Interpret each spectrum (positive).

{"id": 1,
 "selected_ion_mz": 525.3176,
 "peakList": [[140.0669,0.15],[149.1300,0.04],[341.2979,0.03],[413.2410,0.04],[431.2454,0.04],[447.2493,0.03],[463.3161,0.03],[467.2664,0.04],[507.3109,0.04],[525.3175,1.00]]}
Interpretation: Best ion formula, uncertain: C30H46NaO6+. A better scan would help confirm this. Elutes at 330 s.

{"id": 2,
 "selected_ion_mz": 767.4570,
 "peakList": [[141.0182,0.49,"C6H5O4+"],[177.1635,0.23,"C13H21+"],[203.1793,0.30,"C15H23+"],[217.1955,0.19,"C16H25+"],[221.1895,0.20,"C15H25O+"],[405.3501,0.22,"C30H45+"],[423.3622,1.00,"C30H47O+"],[424.3682,0.31],[441.3715,0.76,"C30H49O2+"],[442.3756,0.23]]}
Interpretation: [M+H]+ of C41H66O13; probably Soyasaponin IV, CC1(C)CC(O)C2(C)CCC3(C)C(=CCC4C5(C)CCC(OC6OC(C(=O)O)C(O)C(O)C6OC6OCC(O)C(O)C6O)C(C)(CO)C5CCC43C)C2C1 or a near isomer. Elutes at 331 s.
Structure candidates for C41H66O13 [M+H]+, most likely first: Soyasaponin IV, CC1(C)CC(O)C2(C)CCC3(C)C(=CCC4C5(C)CCC(OC6OC(C(=O)O)C(O)C(O)C6OC6OCC(O)C(O)C6O)C(C)(CO)C5CCC43C)C2C1: 0.31 | CC1(C)CC(O)C2(C)CCC3(C)C(=CCC4C5(C)CCC(OC6OC(C(=O)O)C(O)C(O)C6OC6OC(CO)C(O)C6O)C(C)(CO)C5CCC43C)C2C1: 0.05 | other: 0.64

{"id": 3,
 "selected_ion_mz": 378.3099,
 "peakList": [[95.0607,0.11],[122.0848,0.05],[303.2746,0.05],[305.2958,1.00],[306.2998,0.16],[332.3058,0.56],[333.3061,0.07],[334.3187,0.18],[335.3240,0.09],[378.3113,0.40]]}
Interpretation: C22H40N3O2+; most likely C22H39N3O2 as [M+H]+. No structure assigned. Elutes at 332 s.

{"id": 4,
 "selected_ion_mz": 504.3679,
 "peakList": [[135.1172,0.36,"C10H15+"],[173.1314,0.37,"C13H17+"],[175.1449,0.35],[185.1320,0.48,"C14H17+"],[233.1530,0.53,"C15H21O2+"],[441.3362,1.00,"C29H45O3+ (loss of CH5NO2)"],[442.3395,0.38],[451.3240,0.36],[469.3287,0.75,"C30H45O4+ (loss of H2O + NH3)"],[487.3355,0.37]]}
Interpretation: Best ion formula, uncertain: C30H50NO5+. Elutes at 343 s.

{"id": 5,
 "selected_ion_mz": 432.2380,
 "peakList": [[96.0883,0.06],[105.0698,0.10,"C8H9+"],[107.0851,0.32,"C8H11+"],[108.0873,0.07],[119.0852,1.00,"C9H11+"],[120.0877,0.14],[129.0658,0.07],[135.0788,0.44],[136.0835,0.13],[333.0363,0.06]]}
Interpretation: The ion is C24H34NO6+. A better scan would help confirm this. Elutes at 345 s.

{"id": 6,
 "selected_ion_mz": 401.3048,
 "peakList": [[133.1013,0.52,"C10H13+"],[135.1160,0.49,"C10H15+"],[147.1160,0.50,"C11H15+"],[159.1165,1.00,"C12H15+"],[161.1312,0.70,"C12H17+"],[173.1342,0.44],[185.1316,0.42,"C14H17+"],[199.1488,0.65],[213.1642,0.53],[383.2935,0.85,"C26H39O2+ (loss of H2O)"]]}
Interpretation: [M+H-2H2O]+ of C26H44O5; best candidate, uncertain: CCOC(=O)CCC(C)C1CCC2C3C(O)C(O)C4CC(O)CCC4(C)C3CCC12C. Likely class: Steroids and steroid derivatives. Elutes at 350 s.
Structure candidates for C26H44O5 [M+H-2H2O]+, most likely first: CCOC(=O)CCC(C)C1CCC2C3C(O)C(O)C4CC(O)CCC4(C)C3CCC12C: 0.56 | CC(CCC(=O)OCCO)C1CCC2C3C(O)CC4CC(O)CCC4(C)C3CCC12C: 0.03 | other: 0.41

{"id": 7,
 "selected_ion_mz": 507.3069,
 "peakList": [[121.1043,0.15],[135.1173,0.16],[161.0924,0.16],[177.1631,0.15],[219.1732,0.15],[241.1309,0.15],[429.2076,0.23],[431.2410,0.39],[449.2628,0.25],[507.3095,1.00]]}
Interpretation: Best ion formula, uncertain: C30H44NaO5+. Some main peaks are unassigned, so the spectrum may be mixed. Elutes at 356 s.

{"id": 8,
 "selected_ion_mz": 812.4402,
 "peakList": [[137.1327,0.17,"C10H17+"],[189.1624,0.19,"C14H21+"],[191.1816,0.34],[201.1632,0.14,"C15H21+"],[203.1789,0.28,"C15H23+"],[205.1953,0.52,"C15H25+"],[247.1686,0.44,"C16H23O2+"],[393.3495,0.15,"C29H45+"],[439.3580,1.00],[440.3622,0.30]]}
Interpretation: C41H66NO15+; most likely C41H62O15 as [M+NH4]+. No structure assigned. Likely class: Prenol lipids. Elutes at 362 s.
Structure candidates for C41H62O15 [M+NH4]+, most likely first: Betavulgaroside IV, CC1(C)CCC2(C(=O)O)CCC3(C)C(=CCC4C5(C)CCC(OC6OC(C(=O)O)C(O)C(OC(OCC(=O)O)C(O)C(=O)O)C6O)C(C)(C)C5CCC43C)C2C1: 0.48 | CC1C(OC2OC(C(=O)O)C(O)C(O)C2OC2OC(C(=O)O)C(O)C(O)C2O)CCC2(C)C1CCC1(C)C2CC=C2C3CC(C)(C(=O)O)CCC3(C)CCC21C: 0.09 | other: 0.43

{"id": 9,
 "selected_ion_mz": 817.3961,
 "peakList": [[120.0811,0.05],[165.0889,0.04,"C8H14NaO2+"],[199.0210,0.07,"C6H8NaO6+"],[203.0166,0.30,"C5H8NaO7+"],[217.0307,0.06,"C6H10NaO7+"],[361.0381,1.00],[362.0374,0.14],[379.0469,0.06,"C11H16NaO13+"],[815.3813,0.11],[817.3983,0.53,"precursor"]]}
Interpretation: C41H62NaO15+; most likely C41H62O15 as [M+Na]+. No structure assigned. A better scan would help confirm this. Elutes at 363 s.
Structure candidates for C41H62O15 [M+Na]+, most likely first: Betavulgaroside IV, CC1(C)CCC2(C(=O)O)CCC3(C)C(=CCC4C5(C)CCC(OC6OC(C(=O)O)C(O)C(OC(OCC(=O)O)C(O)C(=O)O)C6O)C(C)(C)C5CCC43C)C2C1: 0.35 | other: 0.65

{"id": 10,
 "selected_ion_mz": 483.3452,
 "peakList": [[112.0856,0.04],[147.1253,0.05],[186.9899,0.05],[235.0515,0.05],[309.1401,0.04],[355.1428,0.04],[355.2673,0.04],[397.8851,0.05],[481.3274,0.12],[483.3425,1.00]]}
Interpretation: Best ion formula, uncertain: C29H48NaO4+. A better scan would help confirm this. Elutes at 365 s.

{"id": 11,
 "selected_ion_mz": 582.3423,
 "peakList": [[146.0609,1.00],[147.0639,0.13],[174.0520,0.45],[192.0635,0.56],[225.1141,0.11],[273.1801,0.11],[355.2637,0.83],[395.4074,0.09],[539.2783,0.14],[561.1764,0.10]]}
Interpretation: The ion is C34H48NO7+. A better scan would help confirm this. Elutes at 366 s.

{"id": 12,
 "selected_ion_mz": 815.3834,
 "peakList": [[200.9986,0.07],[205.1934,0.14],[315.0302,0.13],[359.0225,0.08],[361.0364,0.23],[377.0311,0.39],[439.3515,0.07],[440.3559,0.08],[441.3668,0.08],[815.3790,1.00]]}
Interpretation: No formula scored well. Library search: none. Elutes at 370 s.

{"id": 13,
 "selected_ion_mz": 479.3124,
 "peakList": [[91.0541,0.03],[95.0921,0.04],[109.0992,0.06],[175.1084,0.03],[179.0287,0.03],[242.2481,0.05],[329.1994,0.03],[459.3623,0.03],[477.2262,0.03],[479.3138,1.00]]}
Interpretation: Best ion formula, uncertain: C29H44NaO4+. A better scan would help confirm this. Elutes at 383 s.

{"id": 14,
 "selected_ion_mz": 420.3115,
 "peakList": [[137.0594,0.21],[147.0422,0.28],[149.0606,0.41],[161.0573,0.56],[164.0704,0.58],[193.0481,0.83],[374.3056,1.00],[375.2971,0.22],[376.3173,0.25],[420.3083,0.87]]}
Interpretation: The ion is C25H42NO4+. A better scan would help confirm this. Elutes at 385 s.

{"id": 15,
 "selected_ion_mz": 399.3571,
 "peakList": [[296.2951,1.00,"C19H38NO+"],[297.2982,0.19],[298.2978,0.03]]}
Interpretation: [M+H]+ of C23H46N2O3; probably pendecamaine, CCCCCCCCCCCCCCCC(=O)NCCC[N+](C)(C)CC(=O)[O-] or a near isomer. Elutes at 389 s.
Structure candidates for C23H46N2O3 [M+H]+, most likely first: pendecamaine, CCCCCCCCCCCCCCCC(=O)NCCC[N+](C)(C)CC(=O)[O-]: 0.80 | other: 0.20

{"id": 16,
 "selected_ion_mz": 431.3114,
 "peakList": [[106.0497,0.32,"C3H8NO3+"],[116.0341,0.08,"C4H6NO3+"],[145.0603,1.00,"C5H9N2O3+"],[163.0713,0.09,"C5H11N2O4+"],[233.2264,0.21,"C17H29+"],[251.2366,0.16,"C17H31O+"],[280.2625,0.52,"C18H34NO+"],[281.2644,0.10],[298.2728,0.08,"C18H36NO2+"],[326.2673,0.08,"C19H36NO3+"]]}
Interpretation: [M+H]+ of C22H42N2O6; a weak lead is N-3-hydroxy-13-methyl-hexadecanoyl glycyl-serine, CC(C)CCCCCCCCCCCC(O)CC(=O)NCC(=O)NC(CO)C(=O)O or something close to it. Elutes at 390 s.
Structure candidates for C22H42N2O6 [M+H]+, most likely first: N-3-hydroxy-13-methyl-hexadecanoyl glycyl-serine, CC(C)CCCCCCCCCCCC(O)CC(=O)NCC(=O)NC(CO)C(=O)O: 0.64 | CCCCCCCCCCCCCCC(O)CC(=O)NCC(=O)NC(CO)C(=O)O (in silico): 0.04 | other: 0.32

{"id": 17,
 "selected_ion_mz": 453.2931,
 "peakList": [[95.0853,0.06,"C7H11+"],[123.0456,0.05],[173.1328,0.07,"C13H17+"],[199.1467,0.08,"C15H19+"],[203.1427,0.06,"C14H19O+"],[303.2302,0.06,"C20H31O2+"],[366.2601,0.28,"C19H37NNaO4+ (loss of C3H5NO2)"],[367.2632,0.09],[435.2893,0.05],[453.2935,1.00,"precursor"]]}
Interpretation: [M+Na]+ of C22H42N2O6; a weak lead is N-3-hydroxy-13-methyl-hexadecanoyl glycyl-serine, CC(C)CCCCCCCCCCCC(O)CC(=O)NCC(=O)NC(CO)C(=O)O or something close to it. Another ion of the same compound would help confirm this. Elutes at 392 s.

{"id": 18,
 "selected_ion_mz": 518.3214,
 "peakList": [[104.1039,0.14],[146.9818,0.10,"C2H5NaO4P+"],[184.0722,0.06],[313.2765,0.13,"C22H35N+•"],[314.2781,0.08],[426.1966,0.07],[459.2478,1.00,"C21H41NaO7P+ (loss of C3H9N)"],[460.2531,0.17],[479.3187,0.07],[518.3248,0.09,"precursor"]]}
Interpretation: Probably LPC 16:0, C24H50NO7P, as [M+Na]+. A better scan would help confirm this. Elutes at 393 s.

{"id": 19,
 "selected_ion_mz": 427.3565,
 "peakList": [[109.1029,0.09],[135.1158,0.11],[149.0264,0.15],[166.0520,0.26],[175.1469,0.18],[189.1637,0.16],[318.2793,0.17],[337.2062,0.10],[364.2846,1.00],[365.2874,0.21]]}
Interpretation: The ion is C29H47O2+. A better scan would help confirm this. Some main peaks are unassigned, so the spectrum may be mixed. Elutes at 402 s.

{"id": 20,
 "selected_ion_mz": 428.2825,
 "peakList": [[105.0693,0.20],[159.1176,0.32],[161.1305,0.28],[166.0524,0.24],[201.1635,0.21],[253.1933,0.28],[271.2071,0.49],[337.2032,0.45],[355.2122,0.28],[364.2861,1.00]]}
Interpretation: Best ion formula, uncertain: C23H42NO4S+. Elutes at 403 s.

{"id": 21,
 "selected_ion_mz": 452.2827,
 "peakList": [[102.0539,0.18,"C4H8NO2+"],[145.0997,0.17],[149.0263,0.29,"C5H9O3S+"],[159.1179,0.18],[161.1327,0.24,"C12H17+"],[166.0528,0.55,"C5H12NO3S+"],[187.1435,0.19],[201.1626,0.15,"C15H21+"],[388.2850,1.00,"C24H38NO3+ (loss of CH4OS)"],[389.2872,0.31]]}
Interpretation: Best ion formula, uncertain: C25H42NO4S+. Elutes at 404 s.

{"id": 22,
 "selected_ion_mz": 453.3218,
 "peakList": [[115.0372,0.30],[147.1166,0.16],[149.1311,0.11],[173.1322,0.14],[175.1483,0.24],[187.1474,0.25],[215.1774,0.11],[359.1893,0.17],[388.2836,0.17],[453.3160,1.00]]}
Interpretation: Low-mass fragments fit 173.1322 C13H17+, 147.1166 C11H15+. No formula scored well. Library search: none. Elutes at 405 s.

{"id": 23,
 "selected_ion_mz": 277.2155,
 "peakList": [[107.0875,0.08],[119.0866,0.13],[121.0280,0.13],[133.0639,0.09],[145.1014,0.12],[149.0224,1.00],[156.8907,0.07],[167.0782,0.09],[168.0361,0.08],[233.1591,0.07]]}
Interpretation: Best ion formula, uncertain: C18H29O2+. Some main peaks are unassigned, so the spectrum may be mixed. Elutes at 408 s.

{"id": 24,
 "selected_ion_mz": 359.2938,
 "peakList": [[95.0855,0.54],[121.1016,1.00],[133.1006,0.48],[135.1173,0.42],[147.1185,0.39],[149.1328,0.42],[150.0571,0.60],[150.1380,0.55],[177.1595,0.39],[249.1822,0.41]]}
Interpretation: The ion is C24H39O2+. Some main peaks are unassigned, so the spectrum may be mixed. Elutes at 412 s.

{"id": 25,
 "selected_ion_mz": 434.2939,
 "peakList": [[120.0121,0.18],[160.0424,0.16,"C6H10NO2S+"],[179.0372,1.00,"C6H11O4S+"],[180.0433,0.16],[196.0616,0.39],[255.2094,0.45,"C19H27+"],[273.2200,0.71,"C19H29O+"],[326.2688,0.46,"C19H36NO3+"],[358.2416,0.26,"C19H36NO3S+ (loss of C3H8O2)"],[415.3208,0.16]]}
Interpretation: [M+H]+ of C22H43NO5S; a weak lead is CCCCCCCCCCCCCCCC(=O)NC(CSCC(O)CO)C(=O)O or something close to it. Likely class: Carboxylic acids and derivatives. Elutes at 416 s.
Structure candidates for C22H43NO5S [M+H]+, most likely first: CCCCCCCCCCCCCCCC(=O)NC(CSCC(O)CO)C(=O)O: 0.65 | CCCCCCCCCCCCCCCC(=O)NC(CSC(CO)CO)C(=O)O: 0.05 | other: 0.30

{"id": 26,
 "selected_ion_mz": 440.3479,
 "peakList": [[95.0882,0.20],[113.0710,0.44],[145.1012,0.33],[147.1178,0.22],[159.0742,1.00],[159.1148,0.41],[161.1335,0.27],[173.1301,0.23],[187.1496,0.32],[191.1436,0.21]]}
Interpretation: C24H46N3O4+; most likely C24H45N3O4 as [M+H]+. No structure assigned. Elutes at 417 s.

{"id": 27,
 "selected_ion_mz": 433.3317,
 "peakList": [[147.1150,0.14],[159.1236,0.06],[161.1331,0.21],[173.1272,0.07],[255.2110,1.00,"C19H27+"],[256.2125,0.24],[273.2203,0.71,"C19H29O+"],[274.2275,0.09],[283.2408,0.06,"C21H31+"],[415.3165,0.12]]}
Interpretation: The ion is C27H45O4+. A better scan would help confirm this. Elutes at 419 s.
Structure candidates for C27H44O4 [M+H]+, most likely first: Barbourgenin, CC1C2C(CC3C4CCC5CC(O)CCC5(C)C4CCC32C)OC12CCC(CO)CO2: 0.07 | CC1COC2(OC3CC4C5CCC6CC(O)CCC6(C)C5CCC4(C)C3C2C)C(O)C1: 0.05 | CC1COC(C2(O)OC3CC4C5CCC6CC(O)CCC6(C)C5CCC4(C)C3C2C)C1: 0.04 | other: 0.84

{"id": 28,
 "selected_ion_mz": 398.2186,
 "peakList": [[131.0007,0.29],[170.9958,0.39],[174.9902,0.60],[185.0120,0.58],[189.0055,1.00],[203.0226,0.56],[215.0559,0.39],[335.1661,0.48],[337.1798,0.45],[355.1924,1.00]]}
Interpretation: No formula scored well. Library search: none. Elutes at 424 s.

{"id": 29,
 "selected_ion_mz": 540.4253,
 "peakList": [[102.0898,0.09],[171.1163,0.04],[232.0911,0.04],[283.2620,0.38,"C18H35O2+"],[284.2652,0.07],[285.2685,0.04],[340.3207,1.00,"C21H42NO2+"],[341.3219,0.24],[377.0455,0.05],[540.4257,0.22,"precursor"]]}
Interpretation: Best ion formula, uncertain: C31H58NO6+. A better scan would help confirm this. Elutes at 427 s.

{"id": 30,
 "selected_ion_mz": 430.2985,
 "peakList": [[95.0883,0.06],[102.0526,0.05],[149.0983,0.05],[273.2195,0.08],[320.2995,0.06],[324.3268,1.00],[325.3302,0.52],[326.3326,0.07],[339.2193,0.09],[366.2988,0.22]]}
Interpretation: Best ion formula, uncertain: C23H44NO4S+. Elutes at 427 s.

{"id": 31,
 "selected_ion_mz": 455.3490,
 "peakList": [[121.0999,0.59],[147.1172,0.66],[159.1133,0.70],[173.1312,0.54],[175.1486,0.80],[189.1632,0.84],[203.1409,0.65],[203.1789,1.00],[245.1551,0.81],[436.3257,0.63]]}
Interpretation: The ion is C30H47O3+. A better scan would help confirm this. Elutes at 429 s.

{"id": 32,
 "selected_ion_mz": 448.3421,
 "peakList": [[120.0802,1.00,"C8H10N+"],[121.0815,0.10],[121.0990,0.08],[136.0745,0.16,"C8H10NO+"],[137.0761,0.09],[165.0521,0.13],[166.0581,0.07],[166.0855,0.58,"C9H12NO2+"],[182.0783,0.08],[183.0885,0.07]]}
Interpretation: The ion is C27H46NO4+. Likely class: Carboxylic acids and derivatives. A better scan would help confirm this. Elutes at 432 s.

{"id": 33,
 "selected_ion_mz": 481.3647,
 "peakList": [[161.1329,0.06,"C12H17+"],[163.1481,0.06,"C12H19+"],[175.1465,0.07],[189.1632,0.08,"C14H21+"],[203.1808,0.14],[229.1933,0.08],[233.1895,0.06,"C16H25O+"],[247.2035,0.07,"C15H28NaO+"],[423.3654,0.15],[481.3650,1.00,"precursor"]]}
Interpretation: C30H50NaO3+; most likely C30H50O3 as [M+Na]+. No structure assigned. Elutes at 440 s.

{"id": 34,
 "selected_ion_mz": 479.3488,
 "peakList": [[149.1337,0.12],[201.1632,0.19,"C15H21+"],[215.1809,0.16],[219.1746,0.13,"C15H23O+"],[227.1807,0.16],[229.1931,0.12],[245.1913,0.16],[421.3445,0.38],[439.3574,0.13,"C30H47O2+ (loss of HNaO)"],[479.3477,1.00,"precursor"]]}
Interpretation: Best ion formula, uncertain: C30H48NaO3+. Elutes at 447 s.
Structure candidates for C30H48O3 [M+Na]+, most likely first: Karavilagenin E, CC(C)=CC(O)CC(C)C1CCC2(C)C3C=CC45OCC3(CCC12C)C4CCC(O)C5(C)C: 0.15 | other: 0.85

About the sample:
Species: Mus musculus
Acquired on: impact
Study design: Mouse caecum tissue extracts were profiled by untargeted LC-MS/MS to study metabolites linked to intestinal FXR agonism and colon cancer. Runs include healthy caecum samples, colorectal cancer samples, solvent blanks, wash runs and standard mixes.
Sample metadata: extract: methanol-water (1:1); material: caecum tissue; method: C18 RP-UHPLC, Bruker Maxis Impact, positive ESI; health: healthy
Title: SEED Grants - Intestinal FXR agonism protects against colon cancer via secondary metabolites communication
Keywords: SEED Grants, Mouse, GNPS, Metabolomics
MassIVE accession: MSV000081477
